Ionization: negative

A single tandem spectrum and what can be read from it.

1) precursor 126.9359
70.0922 Th, 6122 / 82.9458 Th, 9999 [CHCl2- (CO2 lost)] / 88.1137 Th, 1139 / 90.0652 Th, 865
What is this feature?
Likely Dichloroacetic acid, O=C(O)C(Cl)Cl (C2H2Cl2O2, [M-H]-). Likely class: Carboxylic acids and derivatives. Estimated probability 0.80.
Possible structures for C2H2Cl2O2 [M-H]- (probability): Dichloroacetic acid, O=C(O)C(Cl)Cl (0.80); 2,2-dichloroethene-1,1-diol, OC(O)=C(Cl)Cl (0.04); not listed (0.16)
